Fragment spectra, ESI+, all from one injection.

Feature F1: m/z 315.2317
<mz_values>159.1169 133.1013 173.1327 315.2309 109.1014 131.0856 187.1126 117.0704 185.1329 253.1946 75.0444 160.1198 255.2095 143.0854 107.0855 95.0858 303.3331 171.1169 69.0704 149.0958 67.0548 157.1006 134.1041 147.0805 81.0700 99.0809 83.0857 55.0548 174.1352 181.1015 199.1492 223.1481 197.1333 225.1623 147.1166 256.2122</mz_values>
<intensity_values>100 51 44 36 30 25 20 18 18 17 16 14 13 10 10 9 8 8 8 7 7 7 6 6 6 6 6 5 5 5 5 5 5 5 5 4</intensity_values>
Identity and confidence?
Tentatively Methyl dehydroabietate, COC(=O)C1(C)CCCC2(C)c3ccc(C(C)C)cc3CCC12 or a related isomer (C21H30O2, [M+H]+). (p = 0.51). Observed at 0.3 min.
Peak formulas, by exact mass: 55.0548 = C4H7+; 67.0548 = C5H7+; 69.0704 = C5H9+; 75.0444 = C3H7O2+; 81.0700 = C6H9+; 83.0857 = C6H11+; 95.0858 = C7H11+; 99.0809 = C6H11O+; 107.0855 = C8H11+; 109.1014 = C8H13+; 117.0704 = C9H9+; 131.0856 = C10H11+; 143.0854 = C11H11+; 147.0805 = C10H11O+; 147.1166 = C11H15+; 149.0958 = C10H13O+; 157.1006 = C12H13+; 159.1169 = C12H15+; 171.1169 = C13H15+; 173.1327 = C13H17+; 185.1329 = C14H17+; 187.1126 = C13H15O+; 197.1333 = C15H17+; 199.1492 = C15H19+; 315.2309 = C21H31O2+ precursor
Candidates for C21H30O2 [M+H]+, with the chance of each: Methyl dehydroabietate, COC(=O)C1(C)CCCC2(C)c3ccc(C(C)C)cc3CCC12 0.27; something else 0.73

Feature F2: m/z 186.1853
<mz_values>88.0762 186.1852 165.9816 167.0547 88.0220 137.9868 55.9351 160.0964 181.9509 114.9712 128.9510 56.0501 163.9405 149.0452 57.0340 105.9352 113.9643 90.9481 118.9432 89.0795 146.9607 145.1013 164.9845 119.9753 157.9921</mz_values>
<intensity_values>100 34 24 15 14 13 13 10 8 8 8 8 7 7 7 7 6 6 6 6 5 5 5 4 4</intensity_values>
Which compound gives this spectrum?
Ion formula probably C11H24NO+. May be an in-source fragment. (p = 0.82). Observed at 3.9 min.
Peak formulas, by exact mass: 56.0501 = C3H6N+; 57.0340 = C3H5O+; 88.0762 = C4H10NO+ (C7H14 lost); 186.1852 = C11H24NO+ precursor

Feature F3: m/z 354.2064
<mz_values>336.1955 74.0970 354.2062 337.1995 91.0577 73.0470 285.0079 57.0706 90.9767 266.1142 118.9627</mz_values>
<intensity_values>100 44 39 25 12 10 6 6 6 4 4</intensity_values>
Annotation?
Ion formula probably C22H28NO3+. Observed at 4.2 min.

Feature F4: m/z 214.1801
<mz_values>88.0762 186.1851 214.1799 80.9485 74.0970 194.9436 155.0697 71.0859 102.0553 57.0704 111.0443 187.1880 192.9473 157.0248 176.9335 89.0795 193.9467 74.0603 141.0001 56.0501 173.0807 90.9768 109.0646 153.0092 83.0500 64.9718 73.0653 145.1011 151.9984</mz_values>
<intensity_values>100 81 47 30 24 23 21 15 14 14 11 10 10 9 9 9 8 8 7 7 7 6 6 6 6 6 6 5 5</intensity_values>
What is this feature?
C12H24NO2+; most likely C12H23NO2 as [M+H]+. No structure assigned. (p = 0.84). Observed at 4.4 min.
Peak formulas, by exact mass: 56.0501 = C3H6N+; 57.0704 = C4H9+; 71.0859 = C5H11+; 73.0653 = C4H9O+; 74.0603 = C3H8NO+; 74.0970 = C4H12N+; 83.0500 = C5H7O+; 88.0762 = C4H10NO+; 102.0553 = C4H8NO2+; 109.0646 = C7H9O+; 111.0443 = C6H7O2+; 186.1851 = C11H24NO+ (CO lost); 214.1799 = C12H24NO2+ precursor

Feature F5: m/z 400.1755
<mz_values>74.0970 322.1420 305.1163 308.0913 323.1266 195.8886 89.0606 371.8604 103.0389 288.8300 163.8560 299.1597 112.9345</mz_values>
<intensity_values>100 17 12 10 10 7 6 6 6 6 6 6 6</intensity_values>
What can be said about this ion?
Ion formula probably C22H26NO6+. Another ion of the same compound would help confirm this. (p = 0.77). Observed at 4.5 min.
Peak formulas, by exact mass: 74.0970 = C4H12N+; 103.0389 = C4H7O3+; 322.1420 = C17H22O6+•

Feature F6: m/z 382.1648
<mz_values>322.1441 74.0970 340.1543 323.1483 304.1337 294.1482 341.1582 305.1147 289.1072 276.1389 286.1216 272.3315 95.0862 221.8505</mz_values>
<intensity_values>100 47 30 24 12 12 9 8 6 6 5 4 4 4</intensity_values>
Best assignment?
C22H24NO5+; most likely C22H23NO5 as [M+H]+. No structure assigned. (p = 0.72). Observed at 4.9 min.
Peak formulas, by exact mass: 74.0970 = C4H12N+; 95.0862 = C7H11+; 276.1389 = C19H18NO+; 289.1072 = C16H17O5+ (C6H7N lost); 304.1337 = C20H18NO2+ (C2H6O3 lost); 322.1441 = C20H20NO3+ (C2H4O2 lost); 340.1543 = C20H22NO4+ (C2H2O lost)

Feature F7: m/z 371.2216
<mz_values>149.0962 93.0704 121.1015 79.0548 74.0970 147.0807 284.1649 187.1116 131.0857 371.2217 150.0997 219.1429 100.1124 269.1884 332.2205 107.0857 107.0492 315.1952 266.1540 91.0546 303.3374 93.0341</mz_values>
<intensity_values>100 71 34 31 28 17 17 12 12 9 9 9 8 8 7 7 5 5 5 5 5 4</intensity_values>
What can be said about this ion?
Ion formula probably C23H31O4+. Another ion of the same compound would help confirm this. (p = 0.81). Observed at 5.1 min.
Peak formulas, by exact mass: 79.0548 = C6H7+; 91.0546 = C7H7+; 93.0341 = C6H5O+; 93.0704 = C7H9+; 107.0492 = C7H7O+; 107.0857 = C8H11+; 131.0857 = C10H11+; 147.0807 = C10H11O+; 149.0962 = C10H13O+; 187.1116 = C13H15O+; 371.2217 = C23H31O4+ precursor

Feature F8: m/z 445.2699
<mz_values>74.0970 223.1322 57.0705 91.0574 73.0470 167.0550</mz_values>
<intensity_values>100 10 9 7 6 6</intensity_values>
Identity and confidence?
Ion formula probably C25H37N2O5+. Another ion of the same compound would help confirm this. (p = 0.69). Observed at 5.2 min.
Peak formulas, by exact mass: 57.0705 = C4H9+; 74.0970 = C4H12N+

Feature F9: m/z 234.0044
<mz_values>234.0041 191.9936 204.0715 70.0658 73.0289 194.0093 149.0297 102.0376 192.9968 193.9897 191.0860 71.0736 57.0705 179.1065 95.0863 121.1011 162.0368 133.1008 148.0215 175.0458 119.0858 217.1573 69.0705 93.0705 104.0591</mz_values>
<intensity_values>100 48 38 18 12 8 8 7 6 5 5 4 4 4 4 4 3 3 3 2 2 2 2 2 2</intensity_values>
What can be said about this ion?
Mass differences fit C2H2O to 191.9936. No formula scored well. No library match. Observed at 5.2 min.

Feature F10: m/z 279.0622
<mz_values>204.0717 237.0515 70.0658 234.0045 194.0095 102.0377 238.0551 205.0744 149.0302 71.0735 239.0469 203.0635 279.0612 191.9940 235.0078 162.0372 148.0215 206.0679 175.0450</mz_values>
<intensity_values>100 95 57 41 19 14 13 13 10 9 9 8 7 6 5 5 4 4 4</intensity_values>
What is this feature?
Ion formula probably C13H15N2OS2+. (p = 0.54). Observed at 5.2 min.
Peak formulas, by exact mass: 70.0658 = C4H8N+; 102.0377 = C4H8NS+; 148.0215 = C8H6NS+; 162.0372 = C9H8NS+; 191.9940 = C9H6NS2+ (C4H9NO lost); 194.0095 = C9H8NS2+ (C4H7NO lost); 203.0635 = C11H11N2S+ (C2H4OS lost); 204.0717 = C11H12N2S+•; 234.0045 = C11H8NOS2+ (C2H7N lost); 237.0515 = C11H13N2S2+ (C2H2O lost); 279.0612 = C13H15N2OS2+ precursor
Candidates for C13H14N2OS2 [M+H]+, with the chance of each: CC(=O)CSc1ncnc2sc3c(c12)CCCC3 0.38; something else 0.62

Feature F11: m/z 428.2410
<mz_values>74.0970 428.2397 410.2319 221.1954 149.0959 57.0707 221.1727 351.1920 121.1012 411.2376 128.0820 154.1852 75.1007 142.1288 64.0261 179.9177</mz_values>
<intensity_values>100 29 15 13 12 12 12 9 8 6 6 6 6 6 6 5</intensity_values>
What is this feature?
Ion formula probably C23H35NNaO5+. Another ion of the same compound would help confirm this. (p = 0.84). Observed at 5.3 min.
Peak formulas, by exact mass: 57.0707 = C4H9+; 74.0970 = C4H12N+; 149.0959 = C10H13O+; 410.2319 = C23H33NNaO4+ (H2O lost); 428.2397 = C23H35NNaO5+ precursor

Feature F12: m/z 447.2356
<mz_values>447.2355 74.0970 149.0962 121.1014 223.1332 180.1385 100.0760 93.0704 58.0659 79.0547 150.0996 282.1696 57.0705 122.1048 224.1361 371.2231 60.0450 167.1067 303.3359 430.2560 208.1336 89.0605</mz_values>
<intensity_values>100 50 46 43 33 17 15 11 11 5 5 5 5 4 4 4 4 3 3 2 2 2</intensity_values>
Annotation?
Fragments with one fitting formula: 149.0962 C10H13O+, 100.0760 C5H10NO+, 93.0704 C7H9+, 79.0547 C6H7+, 74.0970 C4H12N+, 60.0450 C2H6NO+, 57.0705 C4H9+. No formula scored well. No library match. Observed at 5.3 min.

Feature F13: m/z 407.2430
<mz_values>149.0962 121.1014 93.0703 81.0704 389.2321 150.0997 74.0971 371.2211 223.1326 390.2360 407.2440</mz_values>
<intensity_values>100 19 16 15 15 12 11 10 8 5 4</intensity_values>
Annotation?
Ion formula probably C23H35O6+. (p = 0.81). Observed at 5.3 min.
Peak formulas, by exact mass: 81.0704 = C6H9+; 93.0703 = C7H9+; 149.0962 = C10H13O+; 223.1326 = C13H19O3+; 389.2321 = C23H33O5+ (H2O lost); 407.2440 = C23H35O6+ precursor

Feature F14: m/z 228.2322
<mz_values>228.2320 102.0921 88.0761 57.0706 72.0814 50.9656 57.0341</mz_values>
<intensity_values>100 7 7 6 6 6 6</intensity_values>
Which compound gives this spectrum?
Tentatively Tetradecanamide, CCCCCCCCCCCCCC(N)=O or a related isomer (C14H29NO, [M+H]+). (p = 0.69). Observed at 5.4 min.
Peak formulas, by exact mass: 57.0341 = C3H5O+; 57.0706 = C4H9+; 72.0814 = C4H10N+; 88.0761 = C4H10NO+; 102.0921 = C5H12NO+; 228.2320 = C14H30NO+ precursor
Candidates for C14H29NO [M+H]+, with the chance of each: Tetradecanamide, CCCCCCCCCCCCCC(N)=O 0.69; NN-Dimethyllauramide, CCCCCCCCCCCC(=O)N(C)C 0.12; something else 0.19

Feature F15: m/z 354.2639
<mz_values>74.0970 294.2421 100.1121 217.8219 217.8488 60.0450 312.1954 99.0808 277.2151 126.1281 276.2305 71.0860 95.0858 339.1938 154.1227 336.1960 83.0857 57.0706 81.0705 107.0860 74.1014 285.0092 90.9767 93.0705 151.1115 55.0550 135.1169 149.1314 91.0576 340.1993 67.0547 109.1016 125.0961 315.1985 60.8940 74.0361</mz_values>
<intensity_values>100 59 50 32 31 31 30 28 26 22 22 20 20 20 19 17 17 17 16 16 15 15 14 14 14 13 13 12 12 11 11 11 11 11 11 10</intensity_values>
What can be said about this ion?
C20H36NO4+; most likely C20H35NO4 as [M+H]+. No structure assigned. (p = 0.84). Observed at 5.4 min.
Peak formulas, by exact mass: 55.0550 = C4H7+; 57.0706 = C4H9+; 60.0450 = C2H6NO+; 67.0547 = C5H7+; 71.0860 = C5H11+; 74.0970 = C4H12N+; 81.0705 = C6H9+; 83.0857 = C6H11+; 93.0705 = C7H9+; 95.0858 = C7H11+; 99.0808 = C6H11O+; 100.1121 = C6H14N+; 107.0860 = C8H11+; 109.1016 = C8H13+; 125.0961 = C8H13O+; 126.1281 = C8H16N+; 135.1169 = C10H15+; 151.1115 = C10H15O+; 154.1227 = C9H16NO+

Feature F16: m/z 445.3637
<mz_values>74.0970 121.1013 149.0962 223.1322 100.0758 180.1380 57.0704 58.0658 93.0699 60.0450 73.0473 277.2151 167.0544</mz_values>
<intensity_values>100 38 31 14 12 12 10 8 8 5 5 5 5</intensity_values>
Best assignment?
Formula candidates: C24H49N2O5+ (62% of fragment height). Assuming C24H49N2O5+: fragment formulas: 180.1380 C11H18NO+, 149.0962 C10H13O+, 100.0758 C5H10NO+, 93.0699 C7H9+, 74.0970 C4H12N+, 60.0450 C2H6NO+, 58.0658 C3H8N+, 57.0704 C4H9+. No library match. Observed at 5.4 min.

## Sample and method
Source given for the study: environmental samples
Mass spectrometer: Q Exactive HF
Preparation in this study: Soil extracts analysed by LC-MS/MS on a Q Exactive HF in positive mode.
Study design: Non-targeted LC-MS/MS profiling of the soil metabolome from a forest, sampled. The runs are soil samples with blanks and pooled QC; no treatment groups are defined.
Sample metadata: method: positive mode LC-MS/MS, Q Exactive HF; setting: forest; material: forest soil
Title: Tuebingen Forest Soil Meta-Metabolome
MassIVE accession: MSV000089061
